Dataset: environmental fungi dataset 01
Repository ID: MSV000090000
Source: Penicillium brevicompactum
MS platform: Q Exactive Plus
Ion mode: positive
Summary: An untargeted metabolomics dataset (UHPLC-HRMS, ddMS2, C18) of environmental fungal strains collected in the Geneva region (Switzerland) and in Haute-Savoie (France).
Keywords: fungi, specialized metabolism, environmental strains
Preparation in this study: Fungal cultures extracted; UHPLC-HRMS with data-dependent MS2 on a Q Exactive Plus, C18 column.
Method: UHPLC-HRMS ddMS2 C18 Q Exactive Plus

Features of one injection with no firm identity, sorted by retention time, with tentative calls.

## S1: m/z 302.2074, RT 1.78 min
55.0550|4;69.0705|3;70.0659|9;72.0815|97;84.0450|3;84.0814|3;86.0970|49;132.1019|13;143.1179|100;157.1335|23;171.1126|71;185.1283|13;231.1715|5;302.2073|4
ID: By mass alone: 171.1126 C8H15N2O2+, 157.1335 C8H17N2O+, 143.1179 C7H15N2O+, 132.1019 C6H14NO2+, 86.0970 C5H12N+. Commonly read as 86.0970 (leucine or isoleucine immonium), though other structures fit. No confident formula. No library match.

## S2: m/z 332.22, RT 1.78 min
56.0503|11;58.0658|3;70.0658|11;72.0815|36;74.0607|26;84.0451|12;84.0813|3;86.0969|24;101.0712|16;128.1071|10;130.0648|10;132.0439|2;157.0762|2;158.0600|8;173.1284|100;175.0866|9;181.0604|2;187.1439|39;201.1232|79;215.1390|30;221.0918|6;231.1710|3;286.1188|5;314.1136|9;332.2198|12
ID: By mass alone: 158.0600 C10H8NO+, 128.1071 C7H14NO+, 101.0712 C4H9N2O+, 86.0969 C5H12N+. Commonly read as 86.0969 (leucine or isoleucine immonium), though other structures fit. No confident formula. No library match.

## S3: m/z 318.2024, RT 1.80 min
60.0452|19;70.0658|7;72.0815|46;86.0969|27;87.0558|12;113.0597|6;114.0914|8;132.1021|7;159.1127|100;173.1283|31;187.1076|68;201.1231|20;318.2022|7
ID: By mass alone: 173.1283 C8H17N2O2+, 159.1127 C7H15N2O2+, 132.1021 C6H14NO2+, 114.0914 C6H12NO+, 113.0597 C6H9O2+, 87.0558 C3H7N2O+, 86.0969 C5H12N+. Commonly read as 86.0969 (leucine or isoleucine immonium), though other structures fit. No confident formula. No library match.

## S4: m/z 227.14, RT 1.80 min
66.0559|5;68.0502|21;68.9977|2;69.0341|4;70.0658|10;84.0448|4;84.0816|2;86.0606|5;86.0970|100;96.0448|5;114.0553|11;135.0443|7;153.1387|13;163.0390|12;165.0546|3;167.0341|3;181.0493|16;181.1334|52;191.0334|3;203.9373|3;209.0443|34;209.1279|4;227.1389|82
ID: By mass alone: 153.1387 C9H17N2+, 114.0553 C5H8NO2+, 86.0970 C5H12N+, 86.0606 C4H8NO+. Commonly read as 86.0970 (leucine or isoleucine immonium), though other structures fit. No confident formula. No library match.

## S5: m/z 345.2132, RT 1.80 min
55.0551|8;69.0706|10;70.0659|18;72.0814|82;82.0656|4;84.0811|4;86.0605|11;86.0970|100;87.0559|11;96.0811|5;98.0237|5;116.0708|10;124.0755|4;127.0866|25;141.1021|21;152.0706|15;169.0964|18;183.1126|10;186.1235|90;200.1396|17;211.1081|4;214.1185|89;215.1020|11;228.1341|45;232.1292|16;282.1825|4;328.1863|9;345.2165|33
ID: By mass alone: 152.0706 C8H10NO2+, 141.1021 C7H13N2O+, 127.0866 C6H11N2O+, 116.0708 C5H10NO2+, 98.0237 C4H4NO2+, 96.0811 C6H10N+, 87.0559 C3H7N2O+, 86.0970 C5H12N+, 86.0605 C4H8NO+. Commonly read as 86.0970 (leucine or isoleucine immonium), though other structures fit. No confident formula. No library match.

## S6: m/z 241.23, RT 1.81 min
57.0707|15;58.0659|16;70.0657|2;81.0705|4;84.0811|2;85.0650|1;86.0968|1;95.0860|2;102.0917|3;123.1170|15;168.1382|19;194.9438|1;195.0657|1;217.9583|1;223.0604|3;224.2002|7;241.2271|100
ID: By mass alone: 70.0657 C4H8N+. No confident formula. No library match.

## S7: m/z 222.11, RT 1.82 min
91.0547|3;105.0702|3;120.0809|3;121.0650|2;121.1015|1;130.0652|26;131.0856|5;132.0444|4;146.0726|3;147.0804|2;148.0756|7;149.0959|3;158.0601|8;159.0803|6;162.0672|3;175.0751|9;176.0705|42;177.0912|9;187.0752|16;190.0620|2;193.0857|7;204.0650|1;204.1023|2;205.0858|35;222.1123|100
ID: By mass alone: 148.0756 C9H10NO+. No confident formula. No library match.

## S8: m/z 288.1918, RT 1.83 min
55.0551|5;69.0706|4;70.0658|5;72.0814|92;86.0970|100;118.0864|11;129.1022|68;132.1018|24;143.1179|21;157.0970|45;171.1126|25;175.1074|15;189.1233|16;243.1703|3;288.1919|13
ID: By mass alone: 157.0970 C7H13N2O2+, 143.1179 C7H15N2O+, 132.1018 C6H14NO2+, 129.1022 C6H13N2O+, 118.0864 C5H12NO2+, 86.0970 C5H12N+. Commonly read as 86.0970 (leucine or isoleucine immonium), though other structures fit. No confident formula. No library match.

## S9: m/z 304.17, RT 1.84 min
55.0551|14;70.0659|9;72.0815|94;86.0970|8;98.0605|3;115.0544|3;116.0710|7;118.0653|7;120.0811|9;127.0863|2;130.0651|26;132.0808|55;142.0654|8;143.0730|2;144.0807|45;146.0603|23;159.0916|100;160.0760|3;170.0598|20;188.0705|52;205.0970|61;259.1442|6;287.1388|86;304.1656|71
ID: By mass alone: 144.0807 C10H10N+, 142.0654 C10H8N+, 132.0808 C9H10N+, 130.0651 C9H8N+, 120.0811 C8H10N+, 118.0653 C8H8N+, 116.0710 C5H10NO2+, 86.0970 C5H12N+. Commonly read as 130.0651 (indole methylene), though other structures fit. No confident formula. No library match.

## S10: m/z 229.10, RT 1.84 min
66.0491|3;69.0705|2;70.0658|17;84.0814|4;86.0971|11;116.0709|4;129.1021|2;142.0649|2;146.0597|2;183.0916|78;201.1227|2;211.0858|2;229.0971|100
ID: By mass alone: 116.0709 C5H10NO2+, 86.0971 C5H12N+. No confident formula. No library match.

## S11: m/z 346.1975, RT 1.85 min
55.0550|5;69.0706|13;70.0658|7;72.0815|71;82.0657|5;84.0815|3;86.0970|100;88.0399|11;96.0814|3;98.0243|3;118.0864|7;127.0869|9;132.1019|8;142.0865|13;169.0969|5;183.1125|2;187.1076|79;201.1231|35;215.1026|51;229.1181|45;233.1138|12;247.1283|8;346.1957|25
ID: By mass alone: 142.0865 C7H12NO2+, 132.1019 C6H14NO2+, 127.0869 C6H11N2O+, 118.0864 C5H12NO2+, 88.0399 C3H6NO2+, 86.0970 C5H12N+. Commonly read as 86.0970 (leucine or isoleucine immonium), though other structures fit. No confident formula. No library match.

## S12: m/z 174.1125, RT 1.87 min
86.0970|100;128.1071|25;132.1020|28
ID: By mass alone: 132.1020 C6H14NO2+, 128.1071 C7H14NO+, 86.0970 C5H12N+. Commonly read as 86.0970 (leucine or isoleucine immonium), though other structures fit. No confident formula. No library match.

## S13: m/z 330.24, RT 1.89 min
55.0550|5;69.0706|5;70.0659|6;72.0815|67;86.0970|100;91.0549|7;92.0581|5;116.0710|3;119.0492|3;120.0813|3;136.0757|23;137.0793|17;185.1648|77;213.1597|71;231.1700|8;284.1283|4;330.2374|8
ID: By mass alone: 136.0757 C8H10NO+, 86.0970 C5H12N+. Commonly read as 136.0757 (tyrosine immonium), 86.0970 (leucine or isoleucine immonium), though other structures fit. No confident formula. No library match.

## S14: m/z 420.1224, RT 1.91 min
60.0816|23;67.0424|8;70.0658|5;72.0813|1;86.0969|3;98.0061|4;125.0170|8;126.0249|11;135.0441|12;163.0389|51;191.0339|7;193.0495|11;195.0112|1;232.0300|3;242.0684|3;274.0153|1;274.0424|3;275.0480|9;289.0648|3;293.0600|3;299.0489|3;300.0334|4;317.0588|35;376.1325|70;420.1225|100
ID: No confident formula. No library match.

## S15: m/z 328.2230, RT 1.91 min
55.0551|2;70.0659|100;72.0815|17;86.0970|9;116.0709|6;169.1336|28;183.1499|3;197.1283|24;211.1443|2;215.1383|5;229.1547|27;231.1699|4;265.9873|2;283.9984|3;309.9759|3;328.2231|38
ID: By mass alone: 169.1336 C9H17N2O+, 116.0709 C5H10NO2+, 86.0970 C5H12N+. No confident formula. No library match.

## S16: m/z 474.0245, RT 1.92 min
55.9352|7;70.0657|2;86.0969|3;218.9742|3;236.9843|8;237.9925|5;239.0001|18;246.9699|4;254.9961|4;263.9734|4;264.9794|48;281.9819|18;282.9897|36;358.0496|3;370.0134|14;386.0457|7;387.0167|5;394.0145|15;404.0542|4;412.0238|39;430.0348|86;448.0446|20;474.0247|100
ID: Reads as iron adduct ion (FeC17H21NO9Cl+). (p = 0.56)

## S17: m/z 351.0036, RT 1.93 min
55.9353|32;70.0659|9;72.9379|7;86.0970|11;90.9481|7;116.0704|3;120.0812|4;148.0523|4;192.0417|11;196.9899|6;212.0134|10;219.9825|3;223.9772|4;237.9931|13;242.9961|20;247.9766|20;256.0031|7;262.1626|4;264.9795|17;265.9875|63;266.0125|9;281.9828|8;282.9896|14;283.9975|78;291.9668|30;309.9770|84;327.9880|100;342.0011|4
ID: Reads as iron adduct ion (FeC13H13NO7+). (p = 0.85)

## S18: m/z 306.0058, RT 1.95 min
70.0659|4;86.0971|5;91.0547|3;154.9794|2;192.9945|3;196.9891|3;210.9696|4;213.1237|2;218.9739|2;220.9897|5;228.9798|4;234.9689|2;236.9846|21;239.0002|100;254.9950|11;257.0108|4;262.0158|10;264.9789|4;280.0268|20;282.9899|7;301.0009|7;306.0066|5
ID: Reads as iron adduct ion (FeC12H12NO5+). (p = 0.81)

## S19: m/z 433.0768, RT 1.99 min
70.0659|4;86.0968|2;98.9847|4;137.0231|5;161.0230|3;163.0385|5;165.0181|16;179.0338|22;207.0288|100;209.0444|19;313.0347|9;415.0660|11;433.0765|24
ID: By mass alone: 165.0181 C8H5O4+. No confident formula. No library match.
